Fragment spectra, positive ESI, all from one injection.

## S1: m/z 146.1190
84.046, 100 <C4H6NO+ (C3H10O lost)> | 84.082, 60 <C5H10N+ (C2H6O2 lost)> | 87.046, 30 <C4H7O2+ (C3H9N lost)> | 146.119, 29 <C7H16NO2+ (precursor)> | 85.085, 5
Interpretation: Tentative composition C7H16NO2+. Confidence 0.88. tR 14 s.

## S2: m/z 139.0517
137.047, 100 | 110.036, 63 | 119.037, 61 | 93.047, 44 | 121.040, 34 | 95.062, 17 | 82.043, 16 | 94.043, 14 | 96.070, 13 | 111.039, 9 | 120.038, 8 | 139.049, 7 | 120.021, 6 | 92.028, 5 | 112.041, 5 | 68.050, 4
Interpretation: Likely Urocanic acid, O=C(O)C=Cc1cnc[nH]1 (C6H6N2O2, [M+H]+). tR 18 s.

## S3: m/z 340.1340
189.071, 100 <C7H13N2O2S+> | 107.050, 39 <C7H7O+> | 160.043, 27 <C6H10NO2S+> | 323.107, 19 <C15H19N2O4S+ (NH3 lost)> | 190.074, 14 | 136.078, 13 <C8H10NO+> | 163.088, 12 <C9H11N2O+> | 128.054, 10 <C6H10NS+> | 133.031, 10 <C8H5O2+> | 114.037, 9 <C5H8NS+> | 143.066, 9 <C6H11N2S+> | 229.067, 6 <C9H13N2O3S+> | 201.071, 5 <C8H13N2O2S+> | 191.092, 5 | 191.070, 5 | 277.104, 5 <C14H17N2O2S+ (CH5NO2 lost)> | 110.065, 4 | 164.071, 4 <C9H10NO2+> | 174.059, 4 <C7H12NO2S+> | 305.099, 4 <C15H17N2O3S+ (H2O + NH3 lost)>
Interpretation: Tentatively CC1(C)SC(CNC(=O)C(N)c2ccc(O)cc2)NC1C(=O)O (C15H21N3O4S, [M+H]+). Likely class: Carboxylic acids and derivatives. Confidence 0.61. tR 27 s.
Structure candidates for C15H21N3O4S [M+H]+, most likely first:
  CC1(C)SC(CNC(=O)C(N)c2ccc(O)cc2)NC1C(=O)O (0.61)
  other (0.39)

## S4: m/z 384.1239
189.071, 100 | 160.044, 69 <C6H10NO2S+> | 107.051, 28 <C7H7O+> | 114.039, 26 <C5H8NS+> | 323.107, 15 <C15H19N2O4S+ (CH3NO2 lost)> | 191.082, 14 <C10H11N2O2+> | 217.063, 11 <C11H9N2O3+> | 163.088, 11 <C9H11N2O+> | 183.061, 11 | 243.113, 10 <C14H15N2O2+> | 190.073, 10 | 148.077, 9 <C9H10NO+> | 122.062, 9 <C7H8NO+> | 174.058, 8 | 143.065, 7 <C6H11N2S+> | 305.097, 7 <C15H17N2O3S+ (CH5NO3 lost)> | 277.102, 6 <C14H17N2O2S+> | 128.054, 6 <C6H10NS+> | 161.047, 6 | 133.031, 6 <C8H5O2+> | 126.038, 6 <C6H8NS+> | 134.061, 6 <C8H8NO+> | 113.036, 5 <C4H5N2O2+> | 136.076, 5 <C8H10NO+> | 146.061, 5 <C9H8NO+> | 141.031, 4 <C5H5N2O3+> | 162.054, 4 | 349.087, 4 <C16H17N2O5S+ (H2O + NH3 lost)>
Interpretation: [M+H]+ of C16H21N3O6S; a weak lead is amoxicilloic acid, CC1(C)SC(C(NC(=O)C(N)c2ccc(O)cc2)C(=O)O)NC1C(=O)O or something close to it. Confidence 0.59. tR 27 s.
Structure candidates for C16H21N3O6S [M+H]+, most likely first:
  amoxicilloic acid, CC1(C)SC(C(NC(=O)C(N)c2ccc(O)cc2)C(=O)O)NC1C(=O)O (0.59)
  other (0.41)

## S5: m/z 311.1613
311.161, 100 <C15H23N2O5+ (precursor)> | 211.110, 26 <C10H15N2O3+> | 193.100, 23 <C10H13N2O2+> | 293.146, 11 | 112.041, 8 <C5H6NO2+> | 309.185, 6 | 212.113, 6
Interpretation: Tentative composition C15H23N2O5+. Confidence 0.68. tR 155 s.
Structure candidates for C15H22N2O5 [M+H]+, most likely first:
  5-[[3-(4-carboxybutoxy)-2-pyridinyl]amino]pentanoic acid, O=C(O)CCCCNc1ncccc1OCCCCC(=O)O (0.31)
  O=C(O)CCCCN(CCCCC(=O)O)c1ncccc1O (in silico) (0.03)
  other (0.66)

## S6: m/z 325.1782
325.178, 100 <C16H25N2O5+ (precursor)> | 207.115, 25 <C11H15N2O2+> | 225.123, 21 <C11H17N2O3+> | 307.166, 8 <C16H23N2O4+ (H2O lost)> | 112.078, 7 <C6H10NO+> | 151.089, 7 <C8H11N2O+> | 125.073, 7 <C6H9N2O+> | 163.087, 6 <C9H11N2O+> | 181.100, 6 <C9H13N2O2+> | 226.132, 5 | 124.063, 4 <C3H10NO4+>
Interpretation: Tentative composition C16H25N2O5+. This scan alone may not settle the call. Confidence 0.78. tR 163 s.

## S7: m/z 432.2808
89.061, 100 <C4H9O2+> | 133.088, 91 | 177.114, 39 | 415.257, 19 <C18H39O10+ (NH3 lost)> | 221.144, 11 | 159.097, 10 | 131.073, 10 <C6H11O3+>
Interpretation: Likely Nonaethylene glycol, OCCOCCOCCOCCOCCOCCOCCOCCOCCO (C18H38O10, [M+NH4]+). Likely class: Organooxygen compounds. Confidence 0.88. tR 178 s.
Structure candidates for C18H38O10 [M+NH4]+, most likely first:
  Nonaethylene glycol, OCCOCCOCCOCCOCCOCCOCCOCCOCCO (0.88)
  other (0.12)

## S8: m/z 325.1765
164.072, 100 <C9H10NO2+> | 136.077, 54 <C8H10NO+> | 182.083, 12 <C9H12NO3+> | 165.075, 12 | 126.093, 5 <C7H12NO+>
Interpretation: Tentative composition C16H25N2O5+. This spectrum alone may not be enough to confirm it. Confidence 0.70. tR 189 s.

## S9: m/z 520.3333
133.088, 100 | 89.061, 54 <C4H9O2+> | 177.113, 44 | 136.076, 42 | 332.106, 40
Interpretation: Tentative composition C22H50NO12+. Likely class: Organooxygen compounds. Confidence 0.90. tR 195 s.

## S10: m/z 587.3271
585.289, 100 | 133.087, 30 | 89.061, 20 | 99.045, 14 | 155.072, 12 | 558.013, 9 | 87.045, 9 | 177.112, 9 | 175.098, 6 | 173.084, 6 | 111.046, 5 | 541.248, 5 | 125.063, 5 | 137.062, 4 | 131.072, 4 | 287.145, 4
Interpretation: Tentative composition C26H51O14+. tR 196 s.

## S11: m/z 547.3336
133.087, 100 | 89.061, 64 <C4H9O2+> | 177.114, 31 | 131.072, 8 <C6H11O3+> | 134.091, 5 | 221.140, 5 <C10H21O5+>
Interpretation: Tentatively dodecaethylene glycol, OCCOCCOCCOCCOCCOCCOCCOCCOCCOCCOCCOCCO (C24H50O13, [M+H]+). Likely class: Organooxygen compounds. Confidence 0.69. tR 198 s.
Structure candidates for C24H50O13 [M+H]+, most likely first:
  dodecaethylene glycol, OCCOCCOCCOCCOCCOCCOCCOCCOCCOCCOCCOCCO (0.69)
  other (0.31)

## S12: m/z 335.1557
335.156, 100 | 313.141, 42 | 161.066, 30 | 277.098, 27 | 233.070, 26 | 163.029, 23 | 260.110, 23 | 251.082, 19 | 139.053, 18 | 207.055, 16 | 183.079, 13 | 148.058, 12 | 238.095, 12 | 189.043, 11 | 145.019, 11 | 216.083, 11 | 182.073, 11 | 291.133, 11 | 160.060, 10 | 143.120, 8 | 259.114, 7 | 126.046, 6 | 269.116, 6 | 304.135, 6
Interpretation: Reads as metal adduct ion. Confidence 0.70. tR 201 s.

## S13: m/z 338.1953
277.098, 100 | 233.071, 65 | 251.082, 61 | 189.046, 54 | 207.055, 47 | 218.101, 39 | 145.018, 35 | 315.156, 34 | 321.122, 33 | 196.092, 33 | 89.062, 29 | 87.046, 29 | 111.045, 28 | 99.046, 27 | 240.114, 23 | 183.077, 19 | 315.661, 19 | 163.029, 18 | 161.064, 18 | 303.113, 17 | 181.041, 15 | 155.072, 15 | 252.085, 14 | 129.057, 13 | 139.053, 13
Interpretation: By mass alone: 89.062 C4H9O2+, 87.046 C4H7O2+. Often a marker: 89.062 (polyethylene glycol unit); isomers are possible. tR 206 s.

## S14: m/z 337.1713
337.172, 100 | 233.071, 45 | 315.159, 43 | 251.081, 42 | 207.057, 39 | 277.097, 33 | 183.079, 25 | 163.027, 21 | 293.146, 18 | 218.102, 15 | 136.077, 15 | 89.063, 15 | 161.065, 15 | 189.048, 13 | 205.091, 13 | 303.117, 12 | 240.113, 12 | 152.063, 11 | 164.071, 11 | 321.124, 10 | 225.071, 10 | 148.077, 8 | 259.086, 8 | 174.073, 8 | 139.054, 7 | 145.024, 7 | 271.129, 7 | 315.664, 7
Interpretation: Likely calcium adduct ion: CaC17H29O4+. Confidence 0.61. tR 208 s.

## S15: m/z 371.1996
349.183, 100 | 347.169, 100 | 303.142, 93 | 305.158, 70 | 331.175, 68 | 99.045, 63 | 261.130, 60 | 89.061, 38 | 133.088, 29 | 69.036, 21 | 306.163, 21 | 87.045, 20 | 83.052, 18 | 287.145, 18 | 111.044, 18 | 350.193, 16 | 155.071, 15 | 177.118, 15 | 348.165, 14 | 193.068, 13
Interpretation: By mass alone: 89.061 C4H9O2+, 87.045 C4H7O2+, 83.052 C5H7O+, 69.036 C4H5O+. Often a marker: 89.061 (polyethylene glycol unit); isomers are possible. tR 209 s.

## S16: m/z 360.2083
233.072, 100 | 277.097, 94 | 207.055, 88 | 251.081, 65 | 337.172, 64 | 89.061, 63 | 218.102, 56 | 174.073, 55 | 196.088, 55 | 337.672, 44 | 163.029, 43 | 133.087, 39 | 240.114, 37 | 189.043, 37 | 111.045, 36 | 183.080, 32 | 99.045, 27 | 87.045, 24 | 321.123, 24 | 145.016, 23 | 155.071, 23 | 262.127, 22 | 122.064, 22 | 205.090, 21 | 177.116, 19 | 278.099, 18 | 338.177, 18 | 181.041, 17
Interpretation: By mass alone: 89.061 C4H9O2+, 87.045 C4H7O2+. Often a marker: 89.061 (polyethylene glycol unit); isomers are possible. tR 211 s.

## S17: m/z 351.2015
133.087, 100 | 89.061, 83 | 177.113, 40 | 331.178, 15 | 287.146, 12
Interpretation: By mass alone: 89.061 C4H9O2+. Often a marker: 89.061 (polyethylene glycol unit); isomers are possible. Ranked ion formulas (unconfirmed): C16H31O8+ (score 0.57, explains 89%). The first would be C16H30O8 as [M+H]+. tR 212 s.

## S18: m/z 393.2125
391.195, 100 | 393.212, 82 <C16H34NaO9+ (precursor)> | 347.169, 75 <C14H28NaO8+ (C2H6O lost)> | 349.184, 71 <C14H30NaO8+ (C2H4O lost)> | 305.157, 55 <C12H26NaO7+ (C4H8O2 lost)> | 89.061, 54 <C4H9O2+> | 331.174, 53 <C14H28NaO7+ (C2H6O2 lost)> | 375.201, 53 <C16H32NaO8+ (H2O lost)> | 99.045, 48 <C5H7O2+> | 111.045, 46 <C6H7O2+> | 303.145, 42 | 261.131, 39 <C10H22NaO6+> | 133.087, 38 | 287.149, 29 | 87.046, 24 <C4H7O2+> | 348.170, 14 | 217.111, 14 | 155.068, 13 <C6H12NaO3+> | 83.051, 11 <C5H7O+> | 129.057, 11 <C6H9O3+> | 350.187, 11 | 144.077, 10 | 69.037, 10 | 134.089, 10 | 125.059, 10 <C5H10NaO2+> | 376.204, 10 | 304.149, 9 | 159.093, 9
Interpretation: Tentative composition C16H34NaO9+. Confidence 0.49. tR 214 s.

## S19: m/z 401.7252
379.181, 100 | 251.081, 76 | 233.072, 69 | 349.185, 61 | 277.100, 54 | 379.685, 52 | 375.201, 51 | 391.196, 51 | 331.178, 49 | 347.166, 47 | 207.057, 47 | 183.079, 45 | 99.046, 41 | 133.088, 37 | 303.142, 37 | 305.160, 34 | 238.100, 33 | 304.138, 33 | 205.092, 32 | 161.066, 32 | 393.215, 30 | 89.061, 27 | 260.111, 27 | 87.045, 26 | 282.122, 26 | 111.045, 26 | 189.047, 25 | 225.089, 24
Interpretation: By mass alone: 89.061 C4H9O2+, 87.045 C4H7O2+. Often a marker: 89.061 (polyethylene glycol unit); isomers are possible. tR 214 s.

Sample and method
Species: Homo sapiens
MS platform: impact
Clinical group: Crohn's disease
Material: feces
Treatment: surgery (ileocolonic resection or colectomy)
Title: SEED Grants - IBD Fecal
